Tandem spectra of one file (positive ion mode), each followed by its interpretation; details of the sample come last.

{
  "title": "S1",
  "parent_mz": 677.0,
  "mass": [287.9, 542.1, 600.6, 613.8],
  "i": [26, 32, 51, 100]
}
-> Likely inorganic or metal-containing ion. (p = 0.65). RT = 383 s Energy setting: 35.

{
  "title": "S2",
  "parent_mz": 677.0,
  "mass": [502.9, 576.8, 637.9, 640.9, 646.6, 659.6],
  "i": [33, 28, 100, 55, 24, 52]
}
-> Likely inorganic or metal-containing ion. (p = 0.65). RT = 390 s Energy setting: 35.

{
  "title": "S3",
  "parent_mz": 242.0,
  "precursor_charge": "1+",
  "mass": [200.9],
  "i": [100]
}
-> Likely inorganic or metal-containing ion. (p = 0.65). RT = 413 s Energy setting: 35.

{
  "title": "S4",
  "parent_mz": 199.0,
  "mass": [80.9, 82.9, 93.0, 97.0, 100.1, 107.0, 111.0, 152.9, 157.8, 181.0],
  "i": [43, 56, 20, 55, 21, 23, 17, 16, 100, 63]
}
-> Likely inorganic or metal-containing ion. (p = 0.65). RT = 432 s Energy setting: 35.

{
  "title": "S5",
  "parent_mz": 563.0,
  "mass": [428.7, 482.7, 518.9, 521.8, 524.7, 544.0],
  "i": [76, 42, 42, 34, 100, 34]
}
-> Likely inorganic or metal-containing ion. (p = 0.65). RT = 458 s Energy setting: 35.

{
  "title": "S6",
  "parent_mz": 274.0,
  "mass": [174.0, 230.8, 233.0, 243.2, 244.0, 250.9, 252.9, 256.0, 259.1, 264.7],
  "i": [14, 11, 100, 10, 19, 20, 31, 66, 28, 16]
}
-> Likely inorganic or metal-containing ion. (p = 0.65) The spectrum may be mixed. RT = 477 s Energy setting: 35.

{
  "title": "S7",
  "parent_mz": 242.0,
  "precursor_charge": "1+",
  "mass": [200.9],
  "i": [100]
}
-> Likely inorganic or metal-containing ion. (p = 0.65). RT = 492 s Energy setting: 35.

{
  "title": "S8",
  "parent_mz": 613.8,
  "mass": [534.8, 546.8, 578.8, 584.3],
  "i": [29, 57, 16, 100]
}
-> Likely inorganic or metal-containing ion. (p = 0.65). RT = 515 s Energy setting: 35.

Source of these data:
Listed for the study as a whole: food metagenome, blank sample
MS platform: LTQ-FT (Thermo Fisher Scientific)
Sample metadata: organism: food metagenome; food: Yogurt
Study: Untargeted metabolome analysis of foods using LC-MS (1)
